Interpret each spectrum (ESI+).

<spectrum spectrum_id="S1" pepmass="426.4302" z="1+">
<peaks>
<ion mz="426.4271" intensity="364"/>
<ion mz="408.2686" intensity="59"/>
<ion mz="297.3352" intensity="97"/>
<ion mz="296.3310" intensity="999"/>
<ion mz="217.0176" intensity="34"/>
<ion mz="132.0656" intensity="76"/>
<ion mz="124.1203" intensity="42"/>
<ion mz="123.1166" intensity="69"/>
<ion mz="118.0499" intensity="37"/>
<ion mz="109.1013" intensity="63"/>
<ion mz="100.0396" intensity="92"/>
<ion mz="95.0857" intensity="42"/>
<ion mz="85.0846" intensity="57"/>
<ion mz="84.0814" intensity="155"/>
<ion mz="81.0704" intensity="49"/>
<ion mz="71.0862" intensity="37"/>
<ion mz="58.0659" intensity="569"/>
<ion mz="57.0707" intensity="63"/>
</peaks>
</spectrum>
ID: Tentative composition C27H56NO2+. RT = 5.4 min

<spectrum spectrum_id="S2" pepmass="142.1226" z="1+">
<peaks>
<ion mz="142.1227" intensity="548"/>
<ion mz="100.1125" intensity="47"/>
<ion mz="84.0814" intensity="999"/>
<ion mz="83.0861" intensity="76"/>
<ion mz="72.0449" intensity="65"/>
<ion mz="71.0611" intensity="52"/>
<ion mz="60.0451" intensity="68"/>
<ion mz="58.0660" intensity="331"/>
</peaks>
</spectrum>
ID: C8H16NO+; most likely C8H15NO as [M+H]+. No structure assigned. (p = 0.72). RT = 5.4 min.
Annotated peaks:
  142.1227 C8H16NO+ precursor
  100.1125 C6H14N+ (loss of C2H2O)
  84.0814 C5H10N+ (loss of C3H6O)
  83.0861 C6H11+ (loss of C2H5NO)
  72.0449 C3H6NO+ (loss of C5H10)
  60.0451 C2H6NO+ (loss of C6H10)
  58.0660 C3H8N+ (loss of C5H8O)

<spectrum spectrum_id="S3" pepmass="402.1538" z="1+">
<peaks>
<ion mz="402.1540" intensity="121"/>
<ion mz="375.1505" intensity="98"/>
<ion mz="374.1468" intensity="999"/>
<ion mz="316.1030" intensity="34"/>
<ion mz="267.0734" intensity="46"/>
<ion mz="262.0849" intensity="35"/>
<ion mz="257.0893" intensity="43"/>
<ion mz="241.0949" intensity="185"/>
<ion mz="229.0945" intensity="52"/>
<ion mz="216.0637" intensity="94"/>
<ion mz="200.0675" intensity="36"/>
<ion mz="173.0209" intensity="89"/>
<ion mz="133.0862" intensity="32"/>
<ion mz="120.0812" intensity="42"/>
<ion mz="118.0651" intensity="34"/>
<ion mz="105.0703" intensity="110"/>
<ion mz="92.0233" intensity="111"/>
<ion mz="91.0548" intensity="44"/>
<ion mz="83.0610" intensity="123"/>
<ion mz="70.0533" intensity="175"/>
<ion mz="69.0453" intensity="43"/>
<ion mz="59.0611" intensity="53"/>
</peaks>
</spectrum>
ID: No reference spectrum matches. No formula scored well. Small ions: 105.0703 C8H9+, 83.0610 C4H7N2+, 59.0611 C2H7N2+. RT = 5.5 min

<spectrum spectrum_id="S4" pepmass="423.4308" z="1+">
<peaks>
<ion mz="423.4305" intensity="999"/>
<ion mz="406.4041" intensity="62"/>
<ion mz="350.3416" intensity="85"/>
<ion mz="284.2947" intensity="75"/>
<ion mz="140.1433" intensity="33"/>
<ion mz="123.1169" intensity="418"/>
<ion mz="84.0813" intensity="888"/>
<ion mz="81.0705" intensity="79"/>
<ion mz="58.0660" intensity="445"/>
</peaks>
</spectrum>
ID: Likely N-(2,2,6,6-tetramethylpiperidin-4-yl)octadecanamide, CCCCCCCCCCCCCCCCCC(=O)NC1CC(C)(C)NC(C)(C)C1 or a close isomer (C27H54N2O, [M+H]+). Class: Fatty Acyls. (p = 0.78). RT = 5.5 min.
Possible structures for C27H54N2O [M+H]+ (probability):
  N-(2,2,6,6-tetramethylpiperidin-4-yl)octadecanamide, CCCCCCCCCCCCCCCCCC(=O)NC1CC(C)(C)NC(C)(C)C1: 0.78
  not listed: 0.22
Annotated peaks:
  423.4305 C27H55N2O+ precursor
  350.3416 C23H44NO+ (loss of C4H11N)
  284.2947 C18H38NO+ (loss of C9H17N)
  123.1169 C9H15+
  84.0813 C5H10N+
  81.0705 C6H9+
  58.0660 C3H8N+

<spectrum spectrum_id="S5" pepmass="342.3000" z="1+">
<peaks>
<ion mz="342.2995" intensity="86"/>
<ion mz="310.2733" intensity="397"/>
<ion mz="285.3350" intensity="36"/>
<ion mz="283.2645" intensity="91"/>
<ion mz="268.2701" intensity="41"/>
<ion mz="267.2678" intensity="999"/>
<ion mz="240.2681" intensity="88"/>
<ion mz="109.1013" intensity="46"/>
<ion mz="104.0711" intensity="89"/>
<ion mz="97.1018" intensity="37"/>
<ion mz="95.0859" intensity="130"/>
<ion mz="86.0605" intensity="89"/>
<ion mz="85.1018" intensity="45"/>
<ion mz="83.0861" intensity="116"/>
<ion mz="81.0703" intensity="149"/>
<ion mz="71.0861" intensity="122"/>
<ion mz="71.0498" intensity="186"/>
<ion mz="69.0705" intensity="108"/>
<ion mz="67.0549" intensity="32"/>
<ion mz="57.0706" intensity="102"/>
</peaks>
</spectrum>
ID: Composition C20H40NO3+; not identified further. RT = 5.5 min

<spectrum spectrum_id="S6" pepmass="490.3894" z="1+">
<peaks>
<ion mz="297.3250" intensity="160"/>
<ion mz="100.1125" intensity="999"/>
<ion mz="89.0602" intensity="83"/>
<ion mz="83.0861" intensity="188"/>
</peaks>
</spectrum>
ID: C30H52NO4+; most likely C30H51NO4 as [M+H]+. No structure assigned. Class: Steroids and steroid derivatives. (p = 0.77). RT = 5.5 min.
Annotated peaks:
  100.1125 C6H14N+
  83.0861 C6H11+

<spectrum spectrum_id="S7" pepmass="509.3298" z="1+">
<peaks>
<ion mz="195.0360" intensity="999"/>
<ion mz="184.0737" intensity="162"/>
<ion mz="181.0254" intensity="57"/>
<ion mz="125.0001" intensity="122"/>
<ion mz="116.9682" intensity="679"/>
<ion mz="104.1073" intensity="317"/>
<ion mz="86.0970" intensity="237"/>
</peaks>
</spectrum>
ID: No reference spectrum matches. No formula scored well. Small ions: 104.1073 C5H14NO+, 86.0970 C5H12N+. Possible markers: 104.1073 (choline). RT = 5.5 min

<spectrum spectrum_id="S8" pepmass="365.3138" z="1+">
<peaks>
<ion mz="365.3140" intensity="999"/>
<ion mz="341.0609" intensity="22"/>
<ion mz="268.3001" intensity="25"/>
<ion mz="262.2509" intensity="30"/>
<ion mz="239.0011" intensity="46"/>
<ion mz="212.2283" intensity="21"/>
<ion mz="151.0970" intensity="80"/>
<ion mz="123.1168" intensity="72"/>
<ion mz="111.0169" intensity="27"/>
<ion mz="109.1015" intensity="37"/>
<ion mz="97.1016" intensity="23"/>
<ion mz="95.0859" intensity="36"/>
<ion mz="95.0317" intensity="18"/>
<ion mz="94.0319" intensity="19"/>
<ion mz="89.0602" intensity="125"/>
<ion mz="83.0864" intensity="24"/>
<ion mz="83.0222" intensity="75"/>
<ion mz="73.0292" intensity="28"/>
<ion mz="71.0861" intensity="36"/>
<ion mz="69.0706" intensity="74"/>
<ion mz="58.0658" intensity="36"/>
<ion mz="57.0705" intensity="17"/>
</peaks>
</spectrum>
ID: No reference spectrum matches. No formula scored well. Small ions: 151.0970 C6H15O4+, 123.1168 C9H15+, 109.1015 C8H13+, 97.1016 C7H13+, 95.0859 C7H11+, 89.0602 C4H9O2+, 83.0864 C6H11+, 71.0861 C5H11+, 69.0706 C5H9+, 58.0658 C3H8N+, 57.0705 C4H9+. Possible markers: 89.0602 (polyethylene glycol unit). RT = 5.5 min

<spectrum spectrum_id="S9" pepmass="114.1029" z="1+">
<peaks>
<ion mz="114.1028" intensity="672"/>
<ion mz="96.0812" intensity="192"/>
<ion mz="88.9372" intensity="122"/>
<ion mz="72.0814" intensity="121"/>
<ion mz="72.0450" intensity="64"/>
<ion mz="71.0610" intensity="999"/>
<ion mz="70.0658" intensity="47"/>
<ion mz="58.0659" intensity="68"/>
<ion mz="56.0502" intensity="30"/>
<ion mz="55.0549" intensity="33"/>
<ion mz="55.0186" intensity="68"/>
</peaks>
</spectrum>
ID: C5H12N3+; most likely C5H11N3 as [M+H]+. No structure assigned. (p = 0.73). RT = 5.5 min.
Annotated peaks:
  114.1028 C5H12N3+ precursor
  72.0814 C4H10N+ (loss of CH2N2)
  71.0610 C3H7N2+ (loss of C2H5N)
  70.0658 C4H8N+ (loss of CH4N2)
  58.0659 C3H8N+ (loss of C2H4N2)

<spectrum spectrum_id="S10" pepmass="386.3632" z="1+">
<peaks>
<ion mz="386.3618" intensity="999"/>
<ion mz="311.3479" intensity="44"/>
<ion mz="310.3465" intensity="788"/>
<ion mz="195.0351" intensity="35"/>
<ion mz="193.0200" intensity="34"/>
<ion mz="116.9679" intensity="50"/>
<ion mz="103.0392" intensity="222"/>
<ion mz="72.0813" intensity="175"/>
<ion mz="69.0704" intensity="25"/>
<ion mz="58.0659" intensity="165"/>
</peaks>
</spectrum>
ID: C23H48NO3+; most likely C23H47NO3 as [M+H]+. No structure assigned. RT = 5.5 min

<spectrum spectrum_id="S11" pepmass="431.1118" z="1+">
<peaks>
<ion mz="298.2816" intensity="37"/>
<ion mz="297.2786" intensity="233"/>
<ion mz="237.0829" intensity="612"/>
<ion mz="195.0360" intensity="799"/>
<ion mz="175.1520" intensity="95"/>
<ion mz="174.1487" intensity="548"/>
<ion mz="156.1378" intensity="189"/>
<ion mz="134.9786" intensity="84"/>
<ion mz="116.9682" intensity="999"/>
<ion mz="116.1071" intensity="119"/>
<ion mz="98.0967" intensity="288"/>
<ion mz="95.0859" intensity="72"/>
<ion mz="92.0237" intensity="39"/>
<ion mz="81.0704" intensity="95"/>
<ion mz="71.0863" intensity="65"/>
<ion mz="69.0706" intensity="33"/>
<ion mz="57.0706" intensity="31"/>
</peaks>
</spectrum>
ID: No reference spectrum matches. No formula scored well. Small ions: 116.1071 C6H14NO+, 98.0967 C6H12N+, 95.0859 C7H11+, 81.0704 C6H9+, 71.0863 C5H11+. RT = 5.5 min

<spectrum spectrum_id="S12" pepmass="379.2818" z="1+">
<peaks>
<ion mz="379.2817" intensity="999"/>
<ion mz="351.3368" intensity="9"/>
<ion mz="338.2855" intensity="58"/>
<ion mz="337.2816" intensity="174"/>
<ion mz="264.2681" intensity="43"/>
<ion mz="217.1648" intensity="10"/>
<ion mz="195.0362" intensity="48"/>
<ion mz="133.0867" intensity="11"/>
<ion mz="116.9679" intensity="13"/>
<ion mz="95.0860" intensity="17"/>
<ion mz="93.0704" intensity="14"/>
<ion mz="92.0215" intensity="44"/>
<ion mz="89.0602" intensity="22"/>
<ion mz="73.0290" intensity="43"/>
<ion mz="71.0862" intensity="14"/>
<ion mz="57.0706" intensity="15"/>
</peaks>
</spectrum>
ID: Tentative composition C21H40NaO4+. Another ion of the same compound would help confirm this. RT = 5.5 min

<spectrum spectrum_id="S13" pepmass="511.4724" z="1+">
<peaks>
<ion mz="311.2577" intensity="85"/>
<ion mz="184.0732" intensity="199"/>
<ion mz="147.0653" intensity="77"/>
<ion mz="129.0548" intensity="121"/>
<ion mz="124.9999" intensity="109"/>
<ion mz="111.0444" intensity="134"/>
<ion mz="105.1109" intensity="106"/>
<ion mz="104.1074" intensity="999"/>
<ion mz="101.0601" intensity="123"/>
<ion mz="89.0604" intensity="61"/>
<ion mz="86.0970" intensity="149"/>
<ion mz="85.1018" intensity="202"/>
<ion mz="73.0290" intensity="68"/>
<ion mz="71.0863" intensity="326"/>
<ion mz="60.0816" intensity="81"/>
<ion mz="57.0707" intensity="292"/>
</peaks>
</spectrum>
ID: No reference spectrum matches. No formula scored well. Small ions: 129.0548 C6H9O3+, 111.0444 C6H7O2+, 104.1074 C5H14NO+, 101.0601 C5H9O2+, 89.0604 C4H9O2+, 86.0970 C5H12N+, 85.1018 C6H13+, 73.0290 C3H5O2+, 71.0863 C5H11+. Possible markers: 104.1074 (choline). RT = 5.5 min

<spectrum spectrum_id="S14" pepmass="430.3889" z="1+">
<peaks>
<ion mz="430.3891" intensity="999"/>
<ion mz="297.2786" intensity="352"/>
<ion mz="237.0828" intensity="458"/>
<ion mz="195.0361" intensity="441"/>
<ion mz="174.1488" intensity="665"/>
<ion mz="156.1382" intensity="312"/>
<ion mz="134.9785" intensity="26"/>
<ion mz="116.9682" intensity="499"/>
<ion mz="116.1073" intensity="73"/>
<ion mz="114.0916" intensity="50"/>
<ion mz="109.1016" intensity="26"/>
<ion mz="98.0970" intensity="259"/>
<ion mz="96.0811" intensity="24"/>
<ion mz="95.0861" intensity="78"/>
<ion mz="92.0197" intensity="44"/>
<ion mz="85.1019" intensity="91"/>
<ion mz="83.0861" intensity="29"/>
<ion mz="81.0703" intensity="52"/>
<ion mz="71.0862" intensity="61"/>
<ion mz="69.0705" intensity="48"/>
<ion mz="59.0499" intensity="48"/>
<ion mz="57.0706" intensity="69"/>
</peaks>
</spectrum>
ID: C25H52NO4+; most likely C25H51NO4 as [M+H]+. No structure assigned. RT = 5.6 min

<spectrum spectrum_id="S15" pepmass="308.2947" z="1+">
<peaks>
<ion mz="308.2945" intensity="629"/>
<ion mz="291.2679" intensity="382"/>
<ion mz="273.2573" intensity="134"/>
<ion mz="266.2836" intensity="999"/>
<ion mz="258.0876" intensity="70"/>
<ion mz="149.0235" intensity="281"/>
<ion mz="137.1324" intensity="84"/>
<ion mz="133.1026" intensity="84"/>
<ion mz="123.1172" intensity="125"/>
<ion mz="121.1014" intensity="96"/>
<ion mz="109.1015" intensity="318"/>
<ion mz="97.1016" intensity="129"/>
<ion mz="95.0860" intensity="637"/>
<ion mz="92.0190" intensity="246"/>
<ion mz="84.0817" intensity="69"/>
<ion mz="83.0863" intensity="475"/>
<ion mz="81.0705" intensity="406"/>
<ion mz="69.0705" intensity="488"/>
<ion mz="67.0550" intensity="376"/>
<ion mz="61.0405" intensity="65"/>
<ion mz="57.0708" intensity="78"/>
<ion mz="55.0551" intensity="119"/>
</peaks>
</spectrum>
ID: Composition C20H38NO+; not identified further. Class: Fatty Acyls. A better scan would help confirm this. (p = 0.98). RT = 5.6 min.
Annotated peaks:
  308.2945 C20H38NO+ precursor
  137.1324 C10H17+ (loss of C10H21NO)
  123.1172 C9H15+ (loss of C11H23NO)
  121.1014 C9H13+ (loss of C11H25NO)
  109.1015 C8H13+ (loss of C12H25NO)
  97.1016 C7H13+
  95.0860 C7H11+
  84.0817 C5H10N+
  83.0863 C6H11+
  81.0705 C6H9+
  69.0705 C5H9+
  67.0550 C5H7+
  57.0708 C4H9+
  55.0551 C4H7+

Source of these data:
Species: Homo sapiens
Mass spectrometer: Q-Exactive MS
Study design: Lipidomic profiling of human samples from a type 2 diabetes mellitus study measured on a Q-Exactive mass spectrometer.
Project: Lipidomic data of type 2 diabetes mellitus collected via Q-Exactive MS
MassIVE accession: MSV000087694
